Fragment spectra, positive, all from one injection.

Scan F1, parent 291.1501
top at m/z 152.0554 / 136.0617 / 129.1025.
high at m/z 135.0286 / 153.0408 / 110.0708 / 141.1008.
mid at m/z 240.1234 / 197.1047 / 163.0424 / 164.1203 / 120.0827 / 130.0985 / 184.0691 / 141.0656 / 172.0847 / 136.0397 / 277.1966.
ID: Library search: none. No confident formula. Fragments with one fitting formula: 141.0656 C6H9N2O2+. Eluted at 3.7 min.

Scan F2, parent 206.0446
top at m/z 178.0502 [C9H8NO3+].
high at m/z 132.0437 [C8H6NO+] / 160.0385 [C9H6NO2+].
mid at m/z 105.0335 [C7H5O+] / 179.0524 / 118.0672 / 150.0531 / 133.0433 / 120.0800 / 146.0561 / 103.0537 [C8H7+] / 84.0783 / 117.0729 / 161.0439 / 77.0449.
low at m/z 91.0534 [C7H7+] / 112.0867 / 118.9805.
ID: Tentatively xanthurenic acid, O=C(O)c1cc(O)c2cccc(O)c2n1 (C10H7NO4, [M+H]+). A better scan would help confirm this. Eluted at 3.7 min.
Possible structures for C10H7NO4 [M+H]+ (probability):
xanthurenic acid, O=C(O)c1cc(O)c2cccc(O)c2n1: 69%
not listed: 31%

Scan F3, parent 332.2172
top at m/z 86.0979 / 185.1647 [C10H21N2O+].
mid at m/z 199.1804 [C11H23N2O+] / 187.1432 [C9H19N2O2+] / 215.1377 [C10H19N2O3+] / 120.0681 / 233.1477 / 219.1345 [C9H19N2O4+] / 213.1624 / 195.0878 / 130.0512 [C5H8NO3+] / 129.1029 / 227.1744 [C12H23N2O2+] / 110.0721 [C5H8N3+] / 91.0694 / 187.1041 / 102.0526 / 143.0849 [C11H11+].
ID: Best ion formula, uncertain: C15H30N3O5+. Eluted at 3.6 min.
Possible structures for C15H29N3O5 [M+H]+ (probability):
Ile-Val-Thr, CCC(C)C(N)C(=O)NC(C(=O)NC(C(=O)O)C(C)O)C(C)C: 14%
Leu-Val-Thr, CC(C)CC(N)C(=O)NC(C(=O)NC(C(=O)O)C(C)O)C(C)C: 8%
Ile-Leu-Ser, CCC(C)C(N)C(=O)NC(CC(C)C)C(=O)NC(CO)C(=O)O: 6%
Leu-Ile-Ser, CCC(C)C(NC(=O)C(N)CC(C)C)C(=O)NC(CO)C(=O)O: 3%
not listed: 69%

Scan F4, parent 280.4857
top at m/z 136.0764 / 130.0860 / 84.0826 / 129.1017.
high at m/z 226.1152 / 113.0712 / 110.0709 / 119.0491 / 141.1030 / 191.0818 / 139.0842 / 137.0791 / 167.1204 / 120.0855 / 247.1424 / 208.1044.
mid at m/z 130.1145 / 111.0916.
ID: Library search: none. No confident formula. Eluted at 3.8 min.

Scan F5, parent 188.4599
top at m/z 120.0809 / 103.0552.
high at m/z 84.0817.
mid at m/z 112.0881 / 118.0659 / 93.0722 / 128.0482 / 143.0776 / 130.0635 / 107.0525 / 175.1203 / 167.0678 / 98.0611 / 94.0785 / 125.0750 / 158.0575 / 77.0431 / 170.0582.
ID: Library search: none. No confident formula. Eluted at 3.7 min.

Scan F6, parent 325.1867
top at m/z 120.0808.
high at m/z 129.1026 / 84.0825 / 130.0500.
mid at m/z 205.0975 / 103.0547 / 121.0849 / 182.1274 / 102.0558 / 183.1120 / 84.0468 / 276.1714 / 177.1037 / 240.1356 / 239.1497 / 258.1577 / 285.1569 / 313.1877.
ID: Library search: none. Candidate ion formulas, none certain: C15H25N4O4+ (85% of fragment height). Fragments with one fitting formula: 130.0500 C5H8NO3+, 103.0547 C8H7+, 102.0558 C4H8NO2+. Eluted at 3.7 min.

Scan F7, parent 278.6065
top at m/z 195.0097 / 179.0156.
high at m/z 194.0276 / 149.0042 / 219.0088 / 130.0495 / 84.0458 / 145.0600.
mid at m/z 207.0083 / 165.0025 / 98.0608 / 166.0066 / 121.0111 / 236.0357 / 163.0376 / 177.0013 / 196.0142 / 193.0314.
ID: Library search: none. No confident formula. Eluted at 3.9 min.

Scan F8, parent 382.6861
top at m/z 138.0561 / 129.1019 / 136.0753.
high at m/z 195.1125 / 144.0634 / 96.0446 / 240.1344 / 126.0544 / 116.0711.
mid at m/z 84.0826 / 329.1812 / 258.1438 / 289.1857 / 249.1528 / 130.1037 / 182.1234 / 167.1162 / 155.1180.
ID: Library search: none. No confident formula. Fragments with one fitting formula: 138.0561 C7H8NO2+, 116.0711 C5H10NO2+. Eluted at 3.7 min.

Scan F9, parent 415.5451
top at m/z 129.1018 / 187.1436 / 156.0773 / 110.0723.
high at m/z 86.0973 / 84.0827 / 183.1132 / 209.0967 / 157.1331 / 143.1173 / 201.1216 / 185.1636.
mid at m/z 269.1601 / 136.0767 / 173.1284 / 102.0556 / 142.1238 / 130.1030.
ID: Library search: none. No confident formula. Fragments with one fitting formula: 142.1238 C8H16NO+, 136.0767 C8H10NO+, 102.0556 C4H8NO2+, 86.0973 C5H12N+. Commonly read as 136.0767 (tyrosine immonium), 86.0973 (leucine or isoleucine immonium), though other structures fit. Eluted at 3.9 min.

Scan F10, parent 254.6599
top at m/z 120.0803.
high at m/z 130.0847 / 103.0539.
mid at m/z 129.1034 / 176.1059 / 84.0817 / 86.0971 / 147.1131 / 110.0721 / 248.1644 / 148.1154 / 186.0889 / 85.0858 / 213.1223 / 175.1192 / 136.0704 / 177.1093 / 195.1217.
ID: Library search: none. No confident formula. Eluted at 3.9 min.

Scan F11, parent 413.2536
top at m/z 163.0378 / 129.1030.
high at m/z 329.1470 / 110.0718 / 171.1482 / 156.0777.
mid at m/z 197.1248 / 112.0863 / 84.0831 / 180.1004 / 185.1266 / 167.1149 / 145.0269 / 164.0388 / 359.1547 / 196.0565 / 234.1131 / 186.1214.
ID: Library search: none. No confident formula. Eluted at 3.8 min.

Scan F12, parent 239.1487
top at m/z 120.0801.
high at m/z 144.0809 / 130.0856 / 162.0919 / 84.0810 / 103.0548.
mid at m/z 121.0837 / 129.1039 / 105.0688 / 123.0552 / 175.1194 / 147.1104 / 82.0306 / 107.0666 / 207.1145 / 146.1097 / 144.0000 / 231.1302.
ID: The ion at 120.0801 would be the monomer if this is a proton-bound dimer. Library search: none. No confident formula. Fragments with one fitting formula: 84.0810 C5H10N+. Commonly read as 84.0810 (lysine or pipecolate immonium), though other structures fit. Eluted at 3.9 min.

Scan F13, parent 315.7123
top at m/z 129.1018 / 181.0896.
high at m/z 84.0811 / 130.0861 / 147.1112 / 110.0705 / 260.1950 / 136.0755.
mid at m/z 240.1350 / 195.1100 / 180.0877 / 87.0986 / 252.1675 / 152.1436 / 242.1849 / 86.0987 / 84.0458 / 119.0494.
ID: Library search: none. No confident formula. Fragments with one fitting formula: 84.0811 C5H10N+. Commonly read as 84.0811 (lysine or pipecolate immonium), though other structures fit. Eluted at 3.7 min.

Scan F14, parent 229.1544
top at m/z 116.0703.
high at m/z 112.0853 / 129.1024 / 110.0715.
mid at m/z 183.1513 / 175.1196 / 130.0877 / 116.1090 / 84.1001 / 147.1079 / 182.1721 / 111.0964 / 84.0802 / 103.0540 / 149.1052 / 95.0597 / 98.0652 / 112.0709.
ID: C11H21N2O3+; most likely C11H20N2O3 as [M+H]+. No structure assigned. Eluted at 3.8 min.

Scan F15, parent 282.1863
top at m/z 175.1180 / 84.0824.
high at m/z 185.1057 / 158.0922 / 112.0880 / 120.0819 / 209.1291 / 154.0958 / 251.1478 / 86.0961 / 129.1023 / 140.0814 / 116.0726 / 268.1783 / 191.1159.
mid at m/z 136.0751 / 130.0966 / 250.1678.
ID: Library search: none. No confident formula. Fragments with one fitting formula: 86.0961 C5H12N+. Commonly read as 86.0961 (leucine or isoleucine immonium), though other structures fit. Eluted at 3.7 min.

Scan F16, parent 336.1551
top at m/z 136.0754 [C8H10NO+].
high at m/z 116.0698 [C5H10NO2+] / 193.0968 [C10H13N2O2+].
mid at m/z 137.0794 / 119.0478 / 110.0708 [C5H8N3+] / 129.1004.
low at m/z 91.0560 / 117.0742 / 112.0848 / 156.0766.
ID: Tentatively Gly-Tyr-Pro, NCC(=O)NC(Cc1ccc(O)cc1)C(=O)N1CCCC1C(=O)O or a related isomer (C16H21N3O5, [M+H]+). Class: Carboxylic acids and derivatives. Eluted at 3.9 min.
Possible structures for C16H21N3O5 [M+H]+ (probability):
Gly-Tyr-Pro, NCC(=O)NC(Cc1ccc(O)cc1)C(=O)N1CCCC1C(=O)O: 43%
Tyr-Gly-Pro, NC(Cc1ccc(O)cc1)C(=O)NCC(=O)N1CCCC1C(=O)O: 5%
not listed: 52%

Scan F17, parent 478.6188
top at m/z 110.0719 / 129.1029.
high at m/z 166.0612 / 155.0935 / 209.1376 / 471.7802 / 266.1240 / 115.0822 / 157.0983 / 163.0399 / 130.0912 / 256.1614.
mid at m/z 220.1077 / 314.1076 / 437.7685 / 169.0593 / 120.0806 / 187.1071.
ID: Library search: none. No confident formula. Eluted at 3.8 min.

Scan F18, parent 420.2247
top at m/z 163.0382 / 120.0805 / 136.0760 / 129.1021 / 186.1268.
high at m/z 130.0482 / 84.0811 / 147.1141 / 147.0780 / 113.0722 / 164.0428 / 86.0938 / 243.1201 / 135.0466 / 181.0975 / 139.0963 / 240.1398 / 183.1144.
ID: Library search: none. No confident formula. Fragments with one fitting formula: 113.0722 C5H9N2O+, 84.0811 C5H10N+. Commonly read as 84.0811 (lysine or pipecolate immonium), though other structures fit. Eluted at 3.8 min.

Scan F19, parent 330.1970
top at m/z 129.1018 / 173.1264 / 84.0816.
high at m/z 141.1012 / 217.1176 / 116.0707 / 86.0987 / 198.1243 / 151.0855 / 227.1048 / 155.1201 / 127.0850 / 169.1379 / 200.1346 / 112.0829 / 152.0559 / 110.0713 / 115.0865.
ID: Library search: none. No confident formula. Fragments with one fitting formula: 116.0707 C5H10NO2+, 115.0865 C5H11N2O+, 84.0816 C5H10N+. Commonly read as 84.0816 (lysine or pipecolate immonium), though other structures fit. Eluted at 3.9 min.

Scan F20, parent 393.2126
top at m/z 120.0811 / 130.0495 [C5H8NO3+].
high at m/z 147.0759 [C5H11N2O3+].
mid at m/z 219.1472 / 294.1441 [C14H20N3O4+] / 121.0830 / 129.1021 / 277.1152.
low at m/z 163.0385 [C9H7O3+] / 131.0515 / 84.0466 / 259.1082 [C14H15N2O3+] / 101.0724 / 164.1100 / 136.0747 / 247.1465 / 220.1566.
ID: Tentatively Val-Phe-Gln, CC(C)C(N)C(=O)NC(Cc1ccccc1)C(=O)NC(CCC(N)=O)C(=O)O or a related isomer (C19H28N4O5, [M+H]+). Class: Polypeptides. Eluted at 3.8 min.
Possible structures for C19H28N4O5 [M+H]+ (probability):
Val-Phe-Gln, CC(C)C(N)C(=O)NC(Cc1ccccc1)C(=O)NC(CCC(N)=O)C(=O)O: 66%
Phe-Val-Gln, CC(C)C(NC(=O)C(N)Cc1ccccc1)C(=O)NC(CCC(N)=O)C(=O)O: 10%
not listed: 24%

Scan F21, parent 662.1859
top at m/z 179.0483 / 308.0909 / 163.0386 [C9H7O3+] / 162.0222 [C5H8NO3S+].
high at m/z 233.0597.
mid at m/z 245.0561 [C12H9N2O4+] / 309.0923 / 164.0424 / 180.0505 / 291.0620 [C13H11N2O6+] / 234.0575 / 130.0491 [C5H8NO3+] / 235.0556 / 310.0924 / 662.1816 [C26H36N3O15S+ (precursor)] / 144.0108 [C5H6NO2S+] / 215.0477 [C8H11N2O3S+].
low at m/z 116.0182.
ID: C26H36N3O15S+; most likely C26H35N3O15S as [M+H]+. No structure assigned. Class: Carboxylic acids and derivatives. Eluted at 3.7 min.

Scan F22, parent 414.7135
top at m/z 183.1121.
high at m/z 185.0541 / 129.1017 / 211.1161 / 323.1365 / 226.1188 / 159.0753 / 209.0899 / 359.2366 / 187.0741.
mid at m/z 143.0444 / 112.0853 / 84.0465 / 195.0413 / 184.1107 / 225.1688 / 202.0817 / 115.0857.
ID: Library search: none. No confident formula. Fragments with one fitting formula: 143.0444 C5H7N2O3+, 115.0857 C5H11N2O+. Eluted at 3.9 min.

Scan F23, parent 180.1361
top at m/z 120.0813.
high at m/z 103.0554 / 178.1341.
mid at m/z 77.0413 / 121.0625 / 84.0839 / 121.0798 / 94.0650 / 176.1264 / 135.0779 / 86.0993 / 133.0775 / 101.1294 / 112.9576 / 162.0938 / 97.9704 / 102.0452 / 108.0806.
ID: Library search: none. No confident formula. Mass differences fit C3H9N to 121.0625. Fragments with one fitting formula: 108.0806 C7H10N+. Eluted at 3.9 min.

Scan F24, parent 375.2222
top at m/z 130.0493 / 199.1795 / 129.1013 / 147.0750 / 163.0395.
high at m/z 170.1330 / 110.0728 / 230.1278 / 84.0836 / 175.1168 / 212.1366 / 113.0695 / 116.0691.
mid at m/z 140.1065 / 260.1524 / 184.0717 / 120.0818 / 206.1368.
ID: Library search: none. No confident formula. Eluted at 3.8 min.

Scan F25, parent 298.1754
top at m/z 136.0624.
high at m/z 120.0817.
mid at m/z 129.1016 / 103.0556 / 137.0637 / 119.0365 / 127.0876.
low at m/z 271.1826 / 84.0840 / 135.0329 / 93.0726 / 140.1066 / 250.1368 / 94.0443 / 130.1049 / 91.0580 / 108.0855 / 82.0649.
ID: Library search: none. Candidate ion formulas, none certain: C14H24N3O4+ (64% of fragment height). Fragments with one fitting formula: 127.0876 C6H11N2O+, 103.0556 C8H7+. Eluted at 3.7 min.

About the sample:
Source: Solanum tuberosum
Mass spectrometer: maXis Impact
Study design: Metabolites of potato tubers were profiled by C18 LC-MS/MS in positive mode. Six potato types with white, red or purple flesh were compared after six processing methods (raw, baked, fried, chipped, microwaved, steamed), with three replicates each.
Strain: All Red
Method: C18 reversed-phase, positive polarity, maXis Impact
Flesh color: Red
Material: potato tuber
Treatment: Baked
Data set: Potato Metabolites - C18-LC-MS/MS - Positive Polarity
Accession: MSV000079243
